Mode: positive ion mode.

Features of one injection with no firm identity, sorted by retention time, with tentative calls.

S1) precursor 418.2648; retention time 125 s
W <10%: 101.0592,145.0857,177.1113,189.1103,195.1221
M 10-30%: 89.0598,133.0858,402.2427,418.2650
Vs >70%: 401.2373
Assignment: Ion C17H40NO10+, likely [M+NH4]+ of C17H36O10; structure open. Confidence 0.85.
Chance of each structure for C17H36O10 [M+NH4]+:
- OCCOCCOCCOCCOCC(O)COCCOCCOCCO (in silico) (0.06)
- OCCOCCOCCOCCOCCOCC(O)COCCOCCO (in silico) (0.05)
- none of these (0.89)
Annotated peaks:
- 418.2650 precursor
- 401.2373 C17H37O10+ (NH3 lost)
- 195.1221 C8H19O5+
- 145.0857 C7H13O3+
- 101.0592 C5H9O2+
- 89.0598 C4H9O2+

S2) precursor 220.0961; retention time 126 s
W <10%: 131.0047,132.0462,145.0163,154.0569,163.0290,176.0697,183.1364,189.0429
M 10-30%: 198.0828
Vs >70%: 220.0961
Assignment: Best ion formula, uncertain: C12H14NO3+. This scan alone may not settle the call.

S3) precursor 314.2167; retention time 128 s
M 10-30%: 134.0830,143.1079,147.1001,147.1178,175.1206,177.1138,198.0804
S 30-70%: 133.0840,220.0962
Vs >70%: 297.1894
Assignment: Ion formula C13H32NO7+; adduct and structure open. This scan alone may not settle the call. Some main peaks are unassigned, so the spectrum may be mixed.

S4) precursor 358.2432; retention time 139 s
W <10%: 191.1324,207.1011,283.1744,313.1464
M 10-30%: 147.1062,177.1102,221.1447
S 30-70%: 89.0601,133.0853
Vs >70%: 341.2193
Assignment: Ion formula C15H36NO8+; adduct and structure open. This scan alone may not settle the call.

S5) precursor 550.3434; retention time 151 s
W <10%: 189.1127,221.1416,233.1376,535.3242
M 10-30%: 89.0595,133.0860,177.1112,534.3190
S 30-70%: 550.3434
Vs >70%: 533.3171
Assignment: Ion C23H52NO13+, likely [M+NH4]+ of C23H48O13; structure open. Confidence 0.89.
Chance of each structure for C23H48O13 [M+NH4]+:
- OCCOCCOCCOCCOCCOCC(O)COCCOCCOCCOCCOCCO (in silico) (0.09)
- OCCOCCOCCOCCOCCOCCOCC(O)COCCOCCOCCOCCO (in silico) (0.04)
- none of these (0.87)
Annotated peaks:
- 550.3434 precursor
- 533.3171 C23H49O13+ (NH3 lost)
- 233.1376 C11H21O5+
- 189.1127 C9H17O4+
- 89.0595 C4H9O2+

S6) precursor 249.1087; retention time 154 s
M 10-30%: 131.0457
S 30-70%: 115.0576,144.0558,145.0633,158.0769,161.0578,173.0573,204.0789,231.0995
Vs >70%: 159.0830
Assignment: No annotation.

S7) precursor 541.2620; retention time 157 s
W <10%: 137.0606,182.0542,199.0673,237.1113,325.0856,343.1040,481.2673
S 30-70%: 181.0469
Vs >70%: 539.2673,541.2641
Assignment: Best ion formula, uncertain: C22H46KO12+. This ion alone may not settle the call. Some main peaks are unassigned, so the spectrum may be mixed.

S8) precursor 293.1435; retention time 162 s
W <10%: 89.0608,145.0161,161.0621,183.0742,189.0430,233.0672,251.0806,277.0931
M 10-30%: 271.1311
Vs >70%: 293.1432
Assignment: Reads as calcium adduct ion (CaC15H25O3+). Confidence 0.55.

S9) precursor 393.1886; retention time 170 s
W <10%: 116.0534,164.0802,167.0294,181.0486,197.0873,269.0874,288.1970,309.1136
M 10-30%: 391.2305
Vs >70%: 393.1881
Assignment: Unassigned.

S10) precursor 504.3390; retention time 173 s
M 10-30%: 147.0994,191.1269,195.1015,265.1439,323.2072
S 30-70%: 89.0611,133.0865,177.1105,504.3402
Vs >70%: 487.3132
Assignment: Best ion formula, uncertain: C22H50NO11+. This ion alone may not settle the call.

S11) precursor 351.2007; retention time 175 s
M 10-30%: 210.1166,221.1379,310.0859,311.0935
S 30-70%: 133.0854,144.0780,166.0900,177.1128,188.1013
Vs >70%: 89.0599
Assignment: Small ions: 89.0599 C4H9O2+.

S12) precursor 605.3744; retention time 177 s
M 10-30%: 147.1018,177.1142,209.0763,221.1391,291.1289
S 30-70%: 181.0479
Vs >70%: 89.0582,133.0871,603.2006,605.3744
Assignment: Best ion formula, uncertain: C27H57O14+. This scan alone may not settle the call.

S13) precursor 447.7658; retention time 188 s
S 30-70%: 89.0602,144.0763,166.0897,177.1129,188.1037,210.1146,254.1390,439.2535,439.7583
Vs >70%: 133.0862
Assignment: Small ions: 144.0763 C5H10N3O2+, 89.0602 C4H9O2+.

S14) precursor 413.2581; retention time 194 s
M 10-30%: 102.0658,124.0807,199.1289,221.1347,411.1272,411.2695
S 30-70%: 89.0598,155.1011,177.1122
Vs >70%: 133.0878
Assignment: Small ions: 102.0658 C3H8N3O+, 89.0598 C4H9O2+.

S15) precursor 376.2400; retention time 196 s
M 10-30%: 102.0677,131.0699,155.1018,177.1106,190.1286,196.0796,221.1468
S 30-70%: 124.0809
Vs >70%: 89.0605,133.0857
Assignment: Small ions: 89.0605 C4H9O2+.
